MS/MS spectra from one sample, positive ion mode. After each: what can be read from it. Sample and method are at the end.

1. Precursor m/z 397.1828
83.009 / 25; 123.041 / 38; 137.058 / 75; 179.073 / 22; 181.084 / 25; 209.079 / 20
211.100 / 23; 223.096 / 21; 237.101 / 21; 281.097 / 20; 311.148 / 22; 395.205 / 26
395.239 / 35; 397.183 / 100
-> Best ion formula, uncertain: C18H30NaO8+. This scan alone may not settle the call. It comes off at 13.9 min.

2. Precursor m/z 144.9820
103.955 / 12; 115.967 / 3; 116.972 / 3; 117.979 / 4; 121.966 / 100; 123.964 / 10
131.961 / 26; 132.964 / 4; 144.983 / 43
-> Likely inorganic or metal-containing ion. Estimated probability 0.80. It comes off at 14.0 min.

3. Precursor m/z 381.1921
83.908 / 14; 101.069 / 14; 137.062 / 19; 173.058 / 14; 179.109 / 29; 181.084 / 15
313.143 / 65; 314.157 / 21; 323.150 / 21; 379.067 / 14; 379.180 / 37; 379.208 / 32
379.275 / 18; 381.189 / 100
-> Best ion formula, uncertain: C20H29O7+. This scan alone may not settle the call. Some main peaks are unassigned, so the spectrum may be mixed. It comes off at 13.8 min.

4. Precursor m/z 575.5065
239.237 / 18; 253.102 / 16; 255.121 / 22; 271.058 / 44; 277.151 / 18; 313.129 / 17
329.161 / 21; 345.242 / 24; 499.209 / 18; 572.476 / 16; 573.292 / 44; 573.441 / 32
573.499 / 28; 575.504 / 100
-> No confident match or formula. It comes off at 13.9 min.

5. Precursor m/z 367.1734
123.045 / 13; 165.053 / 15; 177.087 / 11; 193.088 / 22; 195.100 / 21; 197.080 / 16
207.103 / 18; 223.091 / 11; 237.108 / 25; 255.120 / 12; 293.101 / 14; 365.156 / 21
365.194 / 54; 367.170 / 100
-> Low-mass fragments fit 123.045 C7H7O2+. It comes off at 13.9 min.

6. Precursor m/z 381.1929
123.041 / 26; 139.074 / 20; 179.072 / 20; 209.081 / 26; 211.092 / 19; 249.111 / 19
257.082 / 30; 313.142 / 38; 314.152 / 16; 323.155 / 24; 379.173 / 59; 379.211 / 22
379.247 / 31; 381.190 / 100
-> Best ion formula, uncertain: C20H29O7+. This scan alone may not settle the call. Some main peaks are unassigned, so the spectrum may be mixed. It comes off at 13.8 min.

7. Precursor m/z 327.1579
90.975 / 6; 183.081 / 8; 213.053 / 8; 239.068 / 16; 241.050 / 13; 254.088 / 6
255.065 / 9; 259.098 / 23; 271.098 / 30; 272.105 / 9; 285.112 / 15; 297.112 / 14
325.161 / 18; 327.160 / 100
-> Composition C20H23O4+; not identified further. This scan alone may not settle the call. It comes off at 13.8 min.

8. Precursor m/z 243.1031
111.040 / 11; 131.050 / 31 C9H7O+; 141.073 / 20; 153.069 / 9 C12H9+ loss of C3H6O3; 155.085 / 12 C12H11+ loss of C3H4O3; 159.045 / 21
160.048 / 15; 160.074 / 9; 175.039 / 16 C10H7O3+ loss of C5H8; 187.040 / 19 C11H7O3+ loss of C4H8; 189.055 / 100 C11H9O3+ loss of C4H6; 201.053 / 18
213.051 / 22; 243.101 / 52 precursor
-> Composition C15H15O3+; not identified further. This scan alone may not settle the call. Estimated probability 0.94. It comes off at 13.9 min.
Possible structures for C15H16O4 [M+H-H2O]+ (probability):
  Auraptenol, C=C(C)C(O)Cc1c(OC)ccc2ccc(=O)oc12 0.15
  not listed 0.85

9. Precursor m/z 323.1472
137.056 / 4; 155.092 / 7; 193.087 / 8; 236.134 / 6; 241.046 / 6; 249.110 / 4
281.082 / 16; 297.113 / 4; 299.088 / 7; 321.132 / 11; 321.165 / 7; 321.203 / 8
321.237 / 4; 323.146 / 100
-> Low-mass fragments fit 155.092 C6H11N4O+. It comes off at 14.0 min.

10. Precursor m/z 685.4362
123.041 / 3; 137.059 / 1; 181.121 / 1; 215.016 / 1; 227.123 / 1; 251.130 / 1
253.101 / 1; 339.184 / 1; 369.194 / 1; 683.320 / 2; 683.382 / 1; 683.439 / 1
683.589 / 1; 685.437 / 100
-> Best ion formula, uncertain: C42H63NaO4P+. Another ion of the same compound would help confirm this. It comes off at 14.0 min.

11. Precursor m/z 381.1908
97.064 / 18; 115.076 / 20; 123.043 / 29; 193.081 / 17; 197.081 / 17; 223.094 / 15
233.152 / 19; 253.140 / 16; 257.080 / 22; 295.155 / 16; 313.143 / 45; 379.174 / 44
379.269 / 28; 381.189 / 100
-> Best ion formula, uncertain: C20H29O7+. It comes off at 13.9 min.

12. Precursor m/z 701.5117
109.105 / 4; 137.131 / 4; 183.044 / 4 C12H7O2+; 240.232 / 3; 337.274 / 4; 422.281 / 4
559.524 / 3; 573.486 / 7 C37H65O4+; 575.503 / 100 C37H67O4+; 576.507 / 38; 577.518 / 5 C37H69O4+; 699.342 / 5
699.391 / 5; 699.494 / 7
-> [M+H]+ of C39H73O8P; probably 1-palmitoyl-2-linoleoyl-glycero-3-phosphoethanol, CCCCCC=CCC=CCCCCCCCC(=O)OC(COC(=O)CCCCCCCCCCCCCCC)COP(=O)(O)OCC or a near isomer. Class: Glycerophospholipids. Estimated probability 0.75. It comes off at 14.1 min.
Possible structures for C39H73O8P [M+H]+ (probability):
  CCCCCCCC=CCCCCCCCC(=O)OCC(COP(=O)(O)OCC)OC(=O)CCCCCCCC=CCCCCCCC 0.15
  1-palmitoyl-2-linoleoyl-glycero-3-phosphoethanol, CCCCCC=CCC=CCCCCCCCC(=O)OC(COC(=O)CCCCCCCCCCCCCCC)COP(=O)(O)OCC 0.15
  CCCCCCC=CCC=CCCCCCCCC(=O)OC(COC(=O)CCCCCCCCCCCCCC)COP(=O)(O)OCC 0.04
  CCCC=CCCCCCCCC(=O)OCC(COP(=O)(O)OCC)OC(=O)CCCCCCCCCC=CCCCCCCCCC 0.04
  CCCCCC=CCC=CCCCCCCCC(=O)OC(COC(=O)C(C)CCCCCCCCCCCCC)COP(=O)(O)OCC 0.04
  not listed 0.58

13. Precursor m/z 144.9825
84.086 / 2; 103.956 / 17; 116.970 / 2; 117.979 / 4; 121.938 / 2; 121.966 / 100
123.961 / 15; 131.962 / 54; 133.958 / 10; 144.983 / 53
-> Likely inorganic or metal-containing ion. Estimated probability 0.80. It comes off at 14.0 min.

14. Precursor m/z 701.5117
95.085 / 7 C7H11+; 135.118 / 4; 148.996 / 7; 181.083 / 3; 239.235 / 5; 263.239 / 6
313.274 / 9 C19H37O3+; 337.273 / 5 C21H37O3+; 574.493 / 4; 575.504 / 100 C37H67O4+; 576.508 / 39; 577.512 / 13
698.480 / 4; 699.327 / 5
-> [M+H]+ of C39H73O8P; a weak lead is CCCCCCC=CCC=CCCCCCCCC(=O)OC(COC(=O)CCCCCCCCCCCCCC)COP(=O)(O)OCC or something close to it. Class: Glycerophospholipids. Estimated probability 0.52. It comes off at 14.0 min.
Possible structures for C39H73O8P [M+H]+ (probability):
  1-palmitoyl-2-linoleoyl-glycero-3-phosphoethanol, CCCCCC=CCC=CCCCCCCCC(=O)OC(COC(=O)CCCCCCCCCCCCCCC)COP(=O)(O)OCC 0.30
  CCCCCC=CCC=CCCCCCCCC(=O)OCC(COP(=O)(O)OCC)OC(=O)CCCCCCCCCCCCCCC 0.08
  CCCCCC=CCC=CCCCCCCCC(=O)OC(COC(=O)C(C)CCCCCCCCCCCCC)COP(=O)(O)OCC 0.06
  CCCCCCC=CCC=CCCCCCCCC(=O)OC(COC(=O)CCCCCCCCCCCCCC)COP(=O)(O)OCC 0.04
  not listed 0.52

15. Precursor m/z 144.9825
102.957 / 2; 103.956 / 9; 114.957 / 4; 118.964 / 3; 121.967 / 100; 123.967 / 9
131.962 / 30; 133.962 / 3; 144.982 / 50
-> Likely inorganic or metal-containing ion. Estimated probability 0.80. It comes off at 14.0 min.

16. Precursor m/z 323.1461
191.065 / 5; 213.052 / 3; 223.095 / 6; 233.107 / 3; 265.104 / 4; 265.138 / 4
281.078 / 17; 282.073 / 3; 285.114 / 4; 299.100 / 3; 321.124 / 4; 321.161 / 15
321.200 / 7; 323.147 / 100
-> Best ion formula, uncertain: C15H24NaO6+. The call may need more than this one scan. It comes off at 13.9 min.

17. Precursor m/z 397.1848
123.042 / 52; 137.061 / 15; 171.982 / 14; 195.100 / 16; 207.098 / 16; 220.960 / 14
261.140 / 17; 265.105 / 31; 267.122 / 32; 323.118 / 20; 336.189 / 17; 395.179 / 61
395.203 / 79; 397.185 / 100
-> Best ion formula, uncertain: C18H30NaO8+. This scan alone may not settle the call. It comes off at 13.8 min.

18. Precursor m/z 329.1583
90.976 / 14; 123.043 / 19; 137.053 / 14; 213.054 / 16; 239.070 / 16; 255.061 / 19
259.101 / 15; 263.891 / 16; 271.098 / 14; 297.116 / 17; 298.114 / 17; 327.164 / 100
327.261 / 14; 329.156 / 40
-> Not annotated. It comes off at 14.1 min.

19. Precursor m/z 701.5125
83.089 / 5; 137.056 / 6; 163.148 / 5 C12H19+; 183.043 / 7; 353.156 / 6; 385.197 / 5
421.270 / 6 C21H42O6P+; 573.488 / 7 C37H65O4+; 575.505 / 100 C37H67O4+; 576.510 / 70 C37H68O4+•; 577.512 / 8; 699.447 / 5
699.492 / 13; 699.657 / 5
-> [M+H]+ of C39H73O8P; probably 1-palmitoyl-2-linoleoyl-glycero-3-phosphoethanol, CCCCCC=CCC=CCCCCCCCC(=O)OC(COC(=O)CCCCCCCCCCCCCCC)COP(=O)(O)OCC or a near isomer. Class: Glycerophospholipids. Estimated probability 0.75. It comes off at 14.1 min.
Possible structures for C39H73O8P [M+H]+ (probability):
  1-palmitoyl-2-linoleoyl-glycero-3-phosphoethanol, CCCCCC=CCC=CCCCCCCCC(=O)OC(COC(=O)CCCCCCCCCCCCCCC)COP(=O)(O)OCC 0.22
  CCCCCCCC=CCCCCCCCC(=O)OCC(COP(=O)(O)OCC)OC(=O)CCCCCCCC=CCCCCCCC 0.10
  CCCCCC=CCC=CCCCCCCCC(=O)OCC(COP(=O)(O)OCC)OC(=O)CCCCCCCCCCCCCCC 0.06
  CCCCCC=CCCCCCCCC(=O)OCC(COP(=O)(O)OCC)OC(=O)CCCCCCCC=CCCCCCCCCC 0.03
  CCCCCCC=CCC=CCCCCCCCCCC(=O)OC(COC(=O)CCCCCCCCCCCC)COP(=O)(O)OCC 0.03
  not listed 0.56

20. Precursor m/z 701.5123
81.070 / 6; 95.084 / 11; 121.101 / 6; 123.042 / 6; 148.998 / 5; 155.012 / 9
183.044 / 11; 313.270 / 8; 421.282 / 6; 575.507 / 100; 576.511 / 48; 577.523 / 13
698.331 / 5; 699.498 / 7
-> Composition C39H74O8P+; not identified further. It comes off at 14.1 min.

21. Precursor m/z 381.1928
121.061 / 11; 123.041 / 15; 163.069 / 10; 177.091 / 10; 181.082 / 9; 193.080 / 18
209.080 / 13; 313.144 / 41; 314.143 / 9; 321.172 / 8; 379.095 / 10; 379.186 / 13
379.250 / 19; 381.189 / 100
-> Best ion formula, uncertain: C20H29O7+. This scan alone may not settle the call. It comes off at 13.9 min.

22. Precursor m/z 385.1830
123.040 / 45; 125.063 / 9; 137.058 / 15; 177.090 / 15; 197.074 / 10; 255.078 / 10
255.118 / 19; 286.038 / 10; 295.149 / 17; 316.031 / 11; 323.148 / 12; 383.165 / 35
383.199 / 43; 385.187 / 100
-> Unassigned. It comes off at 14.0 min.

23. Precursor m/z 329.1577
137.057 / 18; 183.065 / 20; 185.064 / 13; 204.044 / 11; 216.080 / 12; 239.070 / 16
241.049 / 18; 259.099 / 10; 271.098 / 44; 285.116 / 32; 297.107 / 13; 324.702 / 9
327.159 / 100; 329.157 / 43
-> Unassigned. It comes off at 14.1 min.

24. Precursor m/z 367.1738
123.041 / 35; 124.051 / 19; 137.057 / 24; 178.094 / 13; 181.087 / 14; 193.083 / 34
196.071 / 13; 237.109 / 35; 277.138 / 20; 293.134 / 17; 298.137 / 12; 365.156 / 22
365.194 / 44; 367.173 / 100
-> Best ion formula, uncertain: C19H27O7+. This scan alone may not settle the call. Some main peaks are unassigned, so the spectrum may be mixed. It comes off at 13.8 min.

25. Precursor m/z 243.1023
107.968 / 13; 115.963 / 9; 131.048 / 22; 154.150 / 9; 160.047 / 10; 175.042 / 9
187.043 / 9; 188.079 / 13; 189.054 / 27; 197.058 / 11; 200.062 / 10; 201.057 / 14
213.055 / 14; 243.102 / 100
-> Composition C15H15O3+; not identified further. It comes off at 13.8 min.

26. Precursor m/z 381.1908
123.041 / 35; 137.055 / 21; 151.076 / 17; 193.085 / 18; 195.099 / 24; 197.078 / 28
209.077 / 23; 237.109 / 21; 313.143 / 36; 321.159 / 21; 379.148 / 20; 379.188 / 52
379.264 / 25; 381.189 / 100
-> Best ion formula, uncertain: C20H29O7+. This scan alone may not settle the call. Some main peaks are unassigned, so the spectrum may be mixed. It comes off at 14.0 min.

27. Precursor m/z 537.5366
281.296 / 25 C18H37N2+; 282.280 / 100 C18H36NO+; 283.285 / 20; 299.306 / 19 C18H39N2O+; 300.312 / 3; 489.806 / 3
537.537 / 64 precursor
-> [M+H]+ of C34H68N2O2; a weak lead is N-[2-(hexadecanoylamino)ethyl]hexadecanamide, CCCCCCCCCCCCCCCC(=O)NCCNC(=O)CCCCCCCCCCCCCCC or something close to it. Class: Fatty Acyls. Estimated probability 0.68. It comes off at 14.1 min.
Possible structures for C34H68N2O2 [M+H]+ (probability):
  N-[2-(hexadecanoylamino)ethyl]hexadecanamide, CCCCCCCCCCCCCCCC(=O)NCCNC(=O)CCCCCCCCCCCCCCC 0.68
  not listed 0.32

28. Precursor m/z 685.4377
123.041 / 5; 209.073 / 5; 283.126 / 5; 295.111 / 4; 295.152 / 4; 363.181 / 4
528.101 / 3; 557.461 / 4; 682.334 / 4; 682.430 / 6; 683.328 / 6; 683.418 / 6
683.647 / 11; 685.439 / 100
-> Best ion formula, uncertain: C42H63NaO4P+. Another ion of the same compound would help confirm this. It comes off at 14.0 min.

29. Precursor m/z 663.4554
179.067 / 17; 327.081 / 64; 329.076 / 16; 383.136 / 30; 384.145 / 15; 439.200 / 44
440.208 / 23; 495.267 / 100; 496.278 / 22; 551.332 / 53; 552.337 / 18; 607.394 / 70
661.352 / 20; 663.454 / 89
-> Tentatively Tris(2,4-di-tert-butylphenyl)phosphate, CC(C)(C)c1ccc(OP(=O)(Oc2ccc(C(C)(C)C)cc2C(C)(C)C)Oc2ccc(C(C)(C)C)cc2C(C)(C)C)c(C(C)(C)C)c1 (C42H63O4P, [M+H]+). It comes off at 14.1 min.

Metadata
Source: Citrus sinensis
Acquired on: maXis 4G
Preparation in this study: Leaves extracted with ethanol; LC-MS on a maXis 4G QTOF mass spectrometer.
Material: leaf
Extract: ethanol
Method: maXis 4G LC-MS
Project: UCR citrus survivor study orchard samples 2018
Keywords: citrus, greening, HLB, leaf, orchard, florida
